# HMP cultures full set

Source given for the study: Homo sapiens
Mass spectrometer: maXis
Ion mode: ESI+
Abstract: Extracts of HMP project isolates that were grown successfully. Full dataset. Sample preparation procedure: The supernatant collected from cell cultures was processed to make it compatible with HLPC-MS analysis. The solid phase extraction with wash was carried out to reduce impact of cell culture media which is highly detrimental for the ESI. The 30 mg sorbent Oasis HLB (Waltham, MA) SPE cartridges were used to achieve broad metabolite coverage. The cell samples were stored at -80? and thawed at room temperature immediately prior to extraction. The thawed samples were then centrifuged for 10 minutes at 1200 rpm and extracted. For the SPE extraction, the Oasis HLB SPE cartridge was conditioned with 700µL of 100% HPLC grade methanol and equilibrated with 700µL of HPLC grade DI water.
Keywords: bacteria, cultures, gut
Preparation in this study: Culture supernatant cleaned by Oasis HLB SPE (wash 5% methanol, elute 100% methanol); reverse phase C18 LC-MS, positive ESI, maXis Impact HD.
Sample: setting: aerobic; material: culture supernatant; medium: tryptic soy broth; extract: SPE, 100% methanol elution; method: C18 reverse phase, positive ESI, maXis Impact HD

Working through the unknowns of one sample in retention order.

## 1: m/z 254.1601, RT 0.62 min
254.1602   999 precursor
120.0756   613 C3H10N3O2+
195.1104   402 C8H13N5O+•
167.1149   223 C7H13N5+•
194.1267   193 C10H16N3O+ (loss of CH4N2O)
125.0661   105
121.0787   66
196.1130   45
98.0540   44
237.1331   30 C11H17N4O2+ (loss of NH3)
166.1300   28
182.0786   24
110.0655   23
103.0483   21
122.0902   20
212.1365   18
136.0703   18
220.1071   17
168.1164   14
86.0891   13
Call: Tentatively Verpacamide A, NC(N)=NCCCC1NC(=O)C2CCCN2C1=O or a related isomer (C11H19N5O2, [M+H]+). Likely class: Carboxylic acids and derivatives.
Ranked candidates for C11H19N5O2 [M+H]+: 0.55 Verpacamide A, NC(N)=NCCCC1NC(=O)C2CCCN2C1=O | 0.45 something else

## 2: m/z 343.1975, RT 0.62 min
244.1283   999 C10H18N3O4+ (loss of C5H9NO)
343.1972   381 precursor
147.0723   224
197.1259   155
245.1307   119
130.0456   113
169.1294   82
86.0892   49
227.1020   45 C10H15N2O4+
189.1198   34
185.1625   26
198.1281   25
148.0757   21
84.0372   20
110.0655   20
Call: Likely formula C15H26N4O5 ([M+H]+, ion C15H27N4O5+). A better scan would help confirm this.

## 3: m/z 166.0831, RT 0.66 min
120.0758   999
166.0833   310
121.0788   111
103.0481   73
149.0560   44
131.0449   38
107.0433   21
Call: Candidate ion formulas, none certain: C4H12N3O4+ 0.76. Top candidate: [M+H]+ of C4H11N3O4. Assuming C4H12N3O4+: assigned ions: 149.0560 C4H9N2O4+, 120.0758 C3H10N3O2+.

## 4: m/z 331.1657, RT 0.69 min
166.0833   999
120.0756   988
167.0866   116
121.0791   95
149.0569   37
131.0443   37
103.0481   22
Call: Best ion formula, uncertain: C18H23N2O4+. Another ion of the same compound would help confirm this. Much of the strong signal is not assigned to this ion.

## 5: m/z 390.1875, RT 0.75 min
243.1330   999 C11H19N2O4+
215.1372   891 C10H19N2O3+
86.0892   661
259.0911   403 C10H15N2O6+
148.0560   329
277.1014   285 C10H17N2O7+
102.0489   184
390.1877   172 precursor
84.0368   172
130.0450   137
244.1358   121
216.1401   102
241.0797   89 C10H13N2O5+
197.1268   80 C10H17N2O2+
278.1070   42
225.1212   40 C11H17N2O3+
87.0928   34
260.0935   32
372.1766   26
261.1440   23
149.0606   21
170.1145   21
Call: Likely formula C16H27N3O8 ([M+H]+, ion C16H28N3O8+). A better scan would help confirm this.
Ranked candidates for C16H27N3O8 [M+H]+: 0.15 Glu-Leu-Glu, CC(C)CC(NC(=O)C(N)CCC(=O)O)C(=O)NC(CCC(=O)O)C(=O)O | 0.85 something else

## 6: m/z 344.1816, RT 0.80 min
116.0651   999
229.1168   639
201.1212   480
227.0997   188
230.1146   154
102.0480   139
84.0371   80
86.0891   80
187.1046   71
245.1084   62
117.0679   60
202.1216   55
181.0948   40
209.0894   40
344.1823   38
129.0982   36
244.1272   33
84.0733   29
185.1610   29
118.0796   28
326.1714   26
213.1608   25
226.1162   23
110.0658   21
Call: Likely formula C15H25N3O6 ([M+H]+, ion C15H26N3O6+). Much of the strong signal is not assigned to this ion.

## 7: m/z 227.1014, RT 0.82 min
209.0907   999 C10H13N2O3+ (loss of H2O)
181.0945   427
227.1021   275 precursor
84.0375   179
116.0652   118
210.0936   118
125.0665   67
110.0664   44
182.0978   42
86.0889   31
120.0767   28
Call: Likely formula C10H14N2O4 ([M+H]+, ion C10H15N2O4+). A better scan would help confirm this.
Ranked candidates for C10H14N2O4 [M+H]+: 0.11 PyroGlu-Pro, O=C1CCC(C(=O)N2CCCC2C(=O)O)N1 | 0.89 something else

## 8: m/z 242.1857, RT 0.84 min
242.1862   999 precursor
225.1590   584 C12H21N2O2+ (loss of NH3)
141.0981   142
86.0886   129
84.0735   94
113.1009   77
197.1627   68 C11H21N2O+ (loss of CH3NO)
226.1615   53
129.0980   51
85.0341   38
169.0948   33
152.1390   33
112.0689   17
113.0291   15
170.1025   14
198.1691   13
Call: Best ion formula, uncertain: C12H24N3O2+. A better scan would help confirm this.
Ranked candidates for C12H25N3O3 [M+H-H2O]+: 0.16 H-Lys-Leu-OH, CC(C)CC(NC(=O)C(N)CCCCN)C(=O)O | 0.84 something else

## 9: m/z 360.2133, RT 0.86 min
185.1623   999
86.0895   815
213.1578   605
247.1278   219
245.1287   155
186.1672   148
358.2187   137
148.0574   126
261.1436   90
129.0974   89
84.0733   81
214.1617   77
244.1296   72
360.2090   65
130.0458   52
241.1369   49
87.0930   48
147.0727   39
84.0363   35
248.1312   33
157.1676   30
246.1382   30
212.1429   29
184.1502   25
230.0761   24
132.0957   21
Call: Best ion formula, uncertain: C16H30N3O6+. Much of the strong signal is not assigned to this ion.

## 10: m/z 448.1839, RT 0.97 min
159.0884   999
147.0725   609
170.0571   536
431.1559   532 C20H23N4O7+ (loss of NH3)
262.1027   459 C9H16N3O6+
130.0590   402
132.0759   304 C4H10N3O2+
448.1839   266 precursor
285.0870   220 C15H13N2O4+
302.1139   217 C15H16N3O4+
245.0760   208 C9H13N2O6+
86.0894   200
160.0910   122
432.1601   112
84.0372   101
142.0605   93 C5H8N3O2+
202.0819   93 C7H12N3O4+
185.0556   90 C7H9N2O4+
117.0516   86
115.0490   75 C4H7N2O2+
101.0646   63
171.0614   62
244.0916   59 C9H14N3O5+
203.1348   54
263.1052   52
274.1209   51
217.0780   51
303.1129   51 C19H15N2O2+
Call: Tentatively NC(=O)CCC(NC(=O)C(CC(=O)O)NC(=O)C(N)Cc1c[nH]c2ccccc12)C(=O)O or a related isomer (C20H25N5O7, [M+H]+). Likely class: Polypeptides.
Ranked candidates for C20H25N5O7 [M+H]+: 0.69 NC(=O)CCC(NC(=O)C(CC(=O)O)NC(=O)C(N)Cc1c[nH]c2ccccc12)C(=O)O | 0.31 something else

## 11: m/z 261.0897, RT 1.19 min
150.0543   999 C8H8NO2+
167.0791   669
213.0854   618 C9H13N2O4+ (loss of CH4S)
84.0365   517
86.0896   282
261.0871   245 precursor
157.1299   215
104.0468   200
244.1643   181
130.0440   170
133.0277   165 C8H5O2+
215.0843   151 C9H15N2O2S+ (loss of CH2O2)
214.0878   124
132.0964   107
168.0795   98
102.0488   75
151.0581   67
129.0964   50
243.0800   45 C10H15N2O3S+ (loss of H2O)
171.1114   41 C8H15N2O2+ (loss of C2H2O2S)
120.0748   38
84.0736   31
195.0723   31
152.0470   29
244.1127   28
185.1258   28
226.1506   26
122.0534   25
Call: Tentatively PyroGlu-Met, CSCCC(NC(=O)C1CCC(=O)N1)C(=O)O or a related isomer (C10H16N2O4S, [M+H]+).
Ranked candidates for C10H16N2O4S [M+H]+: 0.18 PyroGlu-Met, CSCCC(NC(=O)C1CCC(=O)N1)C(=O)O | 0.82 something else

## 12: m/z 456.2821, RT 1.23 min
244.1282   999 C10H18N3O4+
245.1332   144
147.0718   127
86.0898   110
130.0457   75
84.0735   50
185.1637   43 C10H21N2O+
229.1521   36
421.1953   36
84.0370   29
346.1655   26
454.1920   26
211.1396   26
156.0740   25
227.1032   25
129.0989   25
213.1571   25
209.1268   24
246.1355   24
133.0555   24
Call: Best ion formula, uncertain: C21H38N5O6+.
Ranked candidates for C21H37N5O6 [M+H]+: 0.06 CCC(C)C(N)C(=O)NC(C(=O)N1CCCC1C(=O)NC(CCC(N)=O)C(=O)O)C(C)C (in silico) | 0.04 CC(C)CC(N)C(=O)NC(C(=O)N1CCCC1C(=O)NC(CCC(N)=O)C(=O)O)C(C)C (in silico) | 0.90 something else

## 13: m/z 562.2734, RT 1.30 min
562.2734   999 precursor
331.1611   392
344.1454   237 C14H22N3O7+
86.0892   219
457.2307   191 C20H33N4O8+
215.1013   178 C9H15N2O4+
217.0802   170 C8H13N2O5+
358.1608   160 C15H24N3O7+
245.0751   144 C9H13N2O6+
429.2342   135
219.1339   96 C9H19N2O4+
463.2068   91
136.0716   89 C3H10N3O3+
102.0489   73
316.1479   68 C13H22N3O6+
84.0375   67
201.1219   59 C9H17N2O3+
359.1656   56
411.2240   56
458.2344   53
197.1256   51 C8H15N5O+•
332.1656   50
544.2637   50 C23H38N5O10+ (loss of H2O)
215.1383   47 C10H19N2O3+
185.0891   45 C6H11N5O2+•
157.0970   42 C7H13N2O2+
130.0436   41
199.0677   32
Call: Best ion formula, uncertain: C23H40N5O11+. A better scan would help confirm this.

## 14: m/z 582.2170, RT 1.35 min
484.2399   999 C21H34N5O8+ (loss of H3PO4)
167.0783   648
195.0734   257
344.1819   247
485.2434   209
582.2208   89 precursor
168.0805   82
201.1211   80
210.1215   78 C10H16N3O2+
244.1279   56 C10H18N3O4+
441.2002   53 C17H34N2O9P+
345.1824   52
465.1353   46 C16H26N4O10P+
227.1013   46 C10H15N2O4+
229.1154   45
367.1569   45
147.0742   39
183.1101   38
102.0488   37
199.1030   37
466.2288   37
324.1179   36
129.0978   35
339.1652   28
296.1191   28
486.2465   28
130.0461   27
196.0838   24
Call: Likely formula C21H36N5O12P ([M+H]+, ion C21H37N5O12P+).

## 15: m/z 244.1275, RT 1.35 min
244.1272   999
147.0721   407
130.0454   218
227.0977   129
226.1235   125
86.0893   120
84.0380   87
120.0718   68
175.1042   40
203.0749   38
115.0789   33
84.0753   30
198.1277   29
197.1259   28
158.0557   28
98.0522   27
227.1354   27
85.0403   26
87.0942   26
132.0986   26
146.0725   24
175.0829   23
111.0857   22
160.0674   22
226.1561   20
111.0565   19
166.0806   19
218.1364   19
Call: Best ion formula, uncertain: C10H18N3O4+. Possibly formed in the source.

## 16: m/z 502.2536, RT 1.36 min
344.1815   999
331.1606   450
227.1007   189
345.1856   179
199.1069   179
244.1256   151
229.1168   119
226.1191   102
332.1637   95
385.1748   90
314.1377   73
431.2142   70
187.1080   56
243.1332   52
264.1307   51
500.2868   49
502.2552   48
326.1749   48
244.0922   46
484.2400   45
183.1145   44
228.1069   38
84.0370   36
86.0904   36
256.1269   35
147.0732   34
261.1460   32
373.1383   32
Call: Candidate ion formulas, none certain: C26H36N3O7+ 0.25.

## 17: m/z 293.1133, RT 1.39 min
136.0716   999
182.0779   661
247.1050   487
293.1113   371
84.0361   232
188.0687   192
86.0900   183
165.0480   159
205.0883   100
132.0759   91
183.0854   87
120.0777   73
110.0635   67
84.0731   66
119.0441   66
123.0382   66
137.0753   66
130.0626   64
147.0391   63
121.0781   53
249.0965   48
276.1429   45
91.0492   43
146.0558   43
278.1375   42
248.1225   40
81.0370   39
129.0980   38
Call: Best ion formula, uncertain: C14H17N2O5+.

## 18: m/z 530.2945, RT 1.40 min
244.1284   999
261.1196   452 C9H17N4O5+
530.2965   400 precursor
86.0887   344
528.2767   246
147.0725   198
384.2248   195 C17H30N5O5+
244.0932   144
203.1005   143
130.0446   138
245.1327   115
360.1850   95
129.0619   81
318.1295   79 C12H20N3O7+
402.2345   77 C17H32N5O6+
270.1454   75
417.2134   74 C21H29N4O5+
171.1118   73 C8H15N2O2+
513.2595   72
527.2191   72
262.1194   64
185.0565   58
158.0858   53
270.1847   52 C18H24NO+
357.2176   52
184.1143   50
101.0638   44
129.0907   40
Call: Tentatively CCC(C)C(N)C(=O)NCC(=O)NC(C(=O)NC(CC(N)=O)C(=O)NC(CCC(N)=O)C(=O)O)C(C)C or a related isomer (C22H39N7O8, [M+H]+). Likely class: Polypeptides. A better scan would help confirm this.
Ranked candidates for C22H39N7O8 [M+H]+: 0.16 CCC(C)C(N)C(=O)NCC(=O)NC(C(=O)NC(CC(N)=O)C(=O)NC(CCC(N)=O)C(=O)O)C(C)C | 0.03 CC(C)CC(N)C(=O)NCC(=O)NC(C(=O)NC(CC(N)=O)C(=O)NC(CCC(N)=O)C(=O)O)C(C)C (in silico) | 0.81 something else

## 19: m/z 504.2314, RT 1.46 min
244.0926   999 C9H14N3O5+
373.1367   649
133.0565   578
243.1331   483 C11H19N2O4+
504.2298   401 precursor
261.1439   362 C11H21N2O5+
84.0375   215
216.0969   195 C8H14N3O4+
356.1080   172 C14H18N3O8+
132.0978   157
317.1457   154
245.0933   149
203.0982   145
86.0892   141
198.0857   140 C8H12N3O3+
299.1747   135 C18H23N2O2+
374.1401   105
274.1429   104 C16H20NO3+
487.2134   100
182.0426   92
244.1351   87
241.0774   86 C5H13N4O7+
87.0488   83
197.1263   79
441.2012   72
345.1364   71
140.0295   64
231.1129   63 C13H15N2O2+
Call: Best ion formula, uncertain: C20H34N5O10+.
